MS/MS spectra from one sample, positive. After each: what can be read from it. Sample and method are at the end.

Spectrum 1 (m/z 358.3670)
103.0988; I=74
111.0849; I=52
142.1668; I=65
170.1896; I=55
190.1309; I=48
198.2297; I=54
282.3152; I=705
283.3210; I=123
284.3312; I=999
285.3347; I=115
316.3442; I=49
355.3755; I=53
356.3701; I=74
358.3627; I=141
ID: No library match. Formula candidates: C22H48NO2+, score 0.45. Small ions: 103.0988 C3H11N4+. Observed at 548 s.

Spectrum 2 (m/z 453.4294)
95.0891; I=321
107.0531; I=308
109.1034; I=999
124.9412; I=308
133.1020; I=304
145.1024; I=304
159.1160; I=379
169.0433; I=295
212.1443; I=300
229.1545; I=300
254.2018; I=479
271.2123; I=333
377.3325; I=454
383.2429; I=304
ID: Tentative composition C29H57O3+. Observed at 483 s.

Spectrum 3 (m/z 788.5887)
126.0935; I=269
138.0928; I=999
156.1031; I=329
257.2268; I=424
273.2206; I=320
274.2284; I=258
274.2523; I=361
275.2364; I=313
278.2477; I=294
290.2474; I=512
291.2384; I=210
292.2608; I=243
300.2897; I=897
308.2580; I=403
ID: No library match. Formula: undetermined. Small ions: 156.1031 C8H14NO2+, 138.0928 C8H12NO+. Observed at 502 s.

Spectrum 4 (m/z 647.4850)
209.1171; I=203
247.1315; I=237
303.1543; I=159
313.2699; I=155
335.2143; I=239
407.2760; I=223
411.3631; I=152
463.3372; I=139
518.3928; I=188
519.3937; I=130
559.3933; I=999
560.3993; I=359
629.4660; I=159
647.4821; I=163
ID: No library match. Formula: undetermined. Observed at 550 s.

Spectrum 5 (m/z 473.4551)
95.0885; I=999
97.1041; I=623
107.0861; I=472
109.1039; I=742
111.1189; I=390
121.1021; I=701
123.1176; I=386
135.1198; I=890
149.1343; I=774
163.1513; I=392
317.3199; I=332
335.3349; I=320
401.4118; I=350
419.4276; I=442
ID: Ion C29H61O4+, likely [M+H]+ of C29H60O4; structure open. Some main peaks are unassigned, so the spectrum may be mixed. Observed at 536 s.

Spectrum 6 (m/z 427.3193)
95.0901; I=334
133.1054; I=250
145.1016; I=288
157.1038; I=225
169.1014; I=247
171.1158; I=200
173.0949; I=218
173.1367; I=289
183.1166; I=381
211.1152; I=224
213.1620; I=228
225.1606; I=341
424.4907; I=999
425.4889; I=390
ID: Tentative composition C28H43O3+. Some main peaks are unassigned, so the spectrum may be mixed. Observed at 480 s.

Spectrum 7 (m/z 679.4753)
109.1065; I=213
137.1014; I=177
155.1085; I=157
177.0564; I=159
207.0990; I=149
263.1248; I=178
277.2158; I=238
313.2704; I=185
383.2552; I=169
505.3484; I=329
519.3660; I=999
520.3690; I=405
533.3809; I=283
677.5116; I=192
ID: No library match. Formula: undetermined. Small ions: 155.1085 C9H15O2+. Observed at 512 s.

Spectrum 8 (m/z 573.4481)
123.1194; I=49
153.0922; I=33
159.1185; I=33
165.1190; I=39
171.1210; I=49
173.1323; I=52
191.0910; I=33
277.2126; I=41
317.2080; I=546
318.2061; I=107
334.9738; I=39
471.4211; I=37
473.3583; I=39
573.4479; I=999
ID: Tentative composition C34H62NaO5+. This scan alone may not settle the call. Observed at 565 s.

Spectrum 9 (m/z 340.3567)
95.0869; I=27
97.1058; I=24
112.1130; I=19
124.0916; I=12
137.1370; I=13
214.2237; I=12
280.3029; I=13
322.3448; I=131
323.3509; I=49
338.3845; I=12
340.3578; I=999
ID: Ion C22H46NO+, likely [M+H]+ of C22H45NO; structure open. Observed at 570 s.

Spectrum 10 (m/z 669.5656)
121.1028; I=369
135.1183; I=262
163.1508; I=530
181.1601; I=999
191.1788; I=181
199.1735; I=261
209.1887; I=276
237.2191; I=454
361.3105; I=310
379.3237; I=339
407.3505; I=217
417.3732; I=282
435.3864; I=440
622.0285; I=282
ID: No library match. Formula: undetermined. Small ions: 135.1183 C10H15+, 121.1028 C9H13+. Observed at 551 s.

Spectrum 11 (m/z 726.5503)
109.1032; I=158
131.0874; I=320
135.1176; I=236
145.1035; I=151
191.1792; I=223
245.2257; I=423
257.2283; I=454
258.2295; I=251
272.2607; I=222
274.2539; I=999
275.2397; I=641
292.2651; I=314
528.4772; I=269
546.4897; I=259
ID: Ion C41H76NO9+, likely [M+H]+ of C41H75NO9; structure open. Observed at 480 s.
Fragment ions: 135.1176 C10H15+ | 191.1792 C14H23+ | 257.2283 C19H29+ | 272.2607 C16H34NO2+ | 274.2539 C19H32N+ | 275.2397 C19H31O+ | 292.2651 C19H34NO+ | 546.4897 C35H64NO3+ (C6H12O6 lost)

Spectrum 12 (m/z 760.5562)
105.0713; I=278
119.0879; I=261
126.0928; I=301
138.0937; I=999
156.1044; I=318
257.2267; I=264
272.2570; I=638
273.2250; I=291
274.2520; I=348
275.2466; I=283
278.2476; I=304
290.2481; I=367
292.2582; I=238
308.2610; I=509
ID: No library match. Formula: undetermined. Small ions: 126.0928 C7H12NO+, 105.0713 C8H9+. Observed at 476 s.

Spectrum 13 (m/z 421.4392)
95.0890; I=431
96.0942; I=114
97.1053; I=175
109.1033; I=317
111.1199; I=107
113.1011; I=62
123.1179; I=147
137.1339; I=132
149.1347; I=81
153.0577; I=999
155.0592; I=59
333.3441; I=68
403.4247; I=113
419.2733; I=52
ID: Tentative composition C29H57O+. This ion alone may not settle the call. Some main peaks are unassigned, so the spectrum may be mixed. Observed at 540 s.

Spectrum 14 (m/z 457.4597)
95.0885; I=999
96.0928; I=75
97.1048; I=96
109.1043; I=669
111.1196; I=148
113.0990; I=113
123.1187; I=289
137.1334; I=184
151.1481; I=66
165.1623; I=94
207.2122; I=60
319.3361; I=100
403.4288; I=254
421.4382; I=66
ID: Ion C29H61O3+, likely [M+H]+ of C29H60O3; structure open. Some main peaks are unassigned, so the spectrum may be mixed. Observed at 536 s.

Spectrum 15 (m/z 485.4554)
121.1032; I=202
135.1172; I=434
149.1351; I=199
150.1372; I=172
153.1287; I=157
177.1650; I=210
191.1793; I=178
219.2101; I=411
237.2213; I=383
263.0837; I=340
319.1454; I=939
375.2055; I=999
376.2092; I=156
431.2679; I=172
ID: Ion C30H61O4+, likely [M+H]+ of C30H60O4; structure open. Some main peaks are unassigned, so the spectrum may be mixed. Observed at 517 s.

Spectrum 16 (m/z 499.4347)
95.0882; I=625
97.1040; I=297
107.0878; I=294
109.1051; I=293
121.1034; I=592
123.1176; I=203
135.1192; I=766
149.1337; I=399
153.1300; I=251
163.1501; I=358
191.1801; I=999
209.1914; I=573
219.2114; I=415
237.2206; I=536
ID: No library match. Formula: undetermined. Small ions: 149.1337 C11H17+, 123.1176 C9H15+. Observed at 497 s.

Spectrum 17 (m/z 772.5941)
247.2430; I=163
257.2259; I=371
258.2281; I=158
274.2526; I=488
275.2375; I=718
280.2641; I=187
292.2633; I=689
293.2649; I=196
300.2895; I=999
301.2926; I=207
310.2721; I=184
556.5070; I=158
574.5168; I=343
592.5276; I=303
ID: Probably HexCer 37:2;O4, C43H81NO10, as [M+H]+. Observed at 502 s.
Fragment ions: 247.2430 C18H31+ | 274.2526 C19H32N+ | 275.2375 C19H31O+ | 280.2641 C18H34NO+ | 292.2633 C19H34NO+ | 300.2895 C18H38NO2+ | 592.5276 C41H68O2+•

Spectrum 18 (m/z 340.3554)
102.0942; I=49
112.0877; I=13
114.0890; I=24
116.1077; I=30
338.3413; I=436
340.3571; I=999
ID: Tentative composition C22H46NO+. This scan alone may not settle the call. Observed at 528 s.

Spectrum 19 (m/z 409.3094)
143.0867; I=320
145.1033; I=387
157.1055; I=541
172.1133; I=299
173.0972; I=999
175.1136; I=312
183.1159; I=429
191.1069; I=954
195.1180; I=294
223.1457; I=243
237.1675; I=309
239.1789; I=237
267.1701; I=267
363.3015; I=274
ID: Ion formula C28H41O2+; adduct and structure open. This scan alone may not settle the call. Observed at 478 s.

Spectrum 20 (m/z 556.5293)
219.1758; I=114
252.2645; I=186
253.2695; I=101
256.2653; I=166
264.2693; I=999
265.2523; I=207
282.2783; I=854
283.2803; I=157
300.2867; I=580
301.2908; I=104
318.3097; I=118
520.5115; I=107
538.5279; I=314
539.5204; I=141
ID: Ion formula C34H70NO4+; adduct and structure open. This scan alone may not settle the call. Observed at 570 s.

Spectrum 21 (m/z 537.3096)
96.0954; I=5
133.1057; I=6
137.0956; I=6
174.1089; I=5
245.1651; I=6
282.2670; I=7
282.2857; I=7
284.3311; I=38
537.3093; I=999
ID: Tentative composition C31H47NaO4P+. This ion alone may not settle the call. Observed at 495 s.

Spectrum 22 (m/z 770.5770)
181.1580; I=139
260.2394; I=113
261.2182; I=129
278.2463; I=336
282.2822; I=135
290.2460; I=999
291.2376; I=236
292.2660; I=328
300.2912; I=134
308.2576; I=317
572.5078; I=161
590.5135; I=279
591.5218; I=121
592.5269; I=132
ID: Probably HexCer 37:3;O4, C43H79NO10, as [M+H]+. This scan alone may not settle the call. Observed at 519 s.
Fragment ions: 260.2394 C18H30N+ | 282.2822 C18H36NO+ | 292.2660 C19H34NO+ | 300.2912 C18H38NO2+ | 572.5078 C37H66NO3+ (C6H14O7 lost) | 591.5218 C34H71O7+ (C9H9NO3 lost) | 592.5269 C41H68O2+•

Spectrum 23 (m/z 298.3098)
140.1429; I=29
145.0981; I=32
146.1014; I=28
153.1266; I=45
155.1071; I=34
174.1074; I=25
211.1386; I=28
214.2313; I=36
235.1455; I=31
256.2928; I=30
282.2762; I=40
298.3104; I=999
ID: Ion formula C19H40NO+; adduct and structure open. Observed at 498 s.

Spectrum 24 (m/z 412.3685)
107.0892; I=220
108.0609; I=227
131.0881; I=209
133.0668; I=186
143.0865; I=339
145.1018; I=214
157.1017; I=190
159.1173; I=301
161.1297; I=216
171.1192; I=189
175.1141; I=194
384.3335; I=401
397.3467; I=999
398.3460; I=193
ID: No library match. Formula: undetermined. Small ions: 159.1173 C12H15+, 157.1017 C12H13+, 145.1018 C11H13+, 143.0865 C11H11+. Observed at 520 s.

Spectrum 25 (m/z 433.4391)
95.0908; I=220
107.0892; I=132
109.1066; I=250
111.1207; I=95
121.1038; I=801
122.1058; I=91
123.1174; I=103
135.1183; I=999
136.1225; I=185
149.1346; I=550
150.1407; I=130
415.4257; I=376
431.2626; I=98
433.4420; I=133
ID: Tentative composition C30H57O+. Some main peaks are unassigned, so the spectrum may be mixed. Observed at 576 s.

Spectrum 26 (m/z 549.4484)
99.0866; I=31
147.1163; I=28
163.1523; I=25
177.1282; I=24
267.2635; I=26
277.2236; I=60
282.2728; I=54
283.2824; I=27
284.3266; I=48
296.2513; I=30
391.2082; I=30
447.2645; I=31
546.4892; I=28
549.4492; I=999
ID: Ion formula C32H62NaO5+; adduct and structure open. This ion alone may not settle the call. Observed at 523 s.

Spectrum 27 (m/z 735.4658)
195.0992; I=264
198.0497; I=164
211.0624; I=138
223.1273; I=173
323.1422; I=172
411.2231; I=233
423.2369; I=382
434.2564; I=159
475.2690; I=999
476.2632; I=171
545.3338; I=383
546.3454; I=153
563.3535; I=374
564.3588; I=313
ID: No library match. Formula: undetermined. Observed at 472 s.

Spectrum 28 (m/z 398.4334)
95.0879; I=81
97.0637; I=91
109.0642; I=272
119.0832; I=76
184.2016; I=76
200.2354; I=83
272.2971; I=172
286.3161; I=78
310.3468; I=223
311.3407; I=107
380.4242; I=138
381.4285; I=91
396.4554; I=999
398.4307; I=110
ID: Tentative composition C26H56NO+. The call may need more than this one scan. Observed at 573 s.

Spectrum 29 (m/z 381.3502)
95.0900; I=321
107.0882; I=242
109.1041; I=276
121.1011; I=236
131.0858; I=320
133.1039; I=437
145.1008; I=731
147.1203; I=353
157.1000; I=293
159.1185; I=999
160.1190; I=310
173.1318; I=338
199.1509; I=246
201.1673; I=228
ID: Tentative composition C28H45+. The call may need more than this one scan. Observed at 493 s.

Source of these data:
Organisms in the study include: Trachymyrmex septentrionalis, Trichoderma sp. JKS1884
Instrument: maXis
Study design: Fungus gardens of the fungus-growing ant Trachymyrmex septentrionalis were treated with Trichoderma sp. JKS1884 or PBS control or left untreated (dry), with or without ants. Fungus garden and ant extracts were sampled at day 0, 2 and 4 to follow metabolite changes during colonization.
Material: fungus garden
Time: day 0
Treatment: untreated (dry)
Extract: dichloromethane:methanol 2:1
Title: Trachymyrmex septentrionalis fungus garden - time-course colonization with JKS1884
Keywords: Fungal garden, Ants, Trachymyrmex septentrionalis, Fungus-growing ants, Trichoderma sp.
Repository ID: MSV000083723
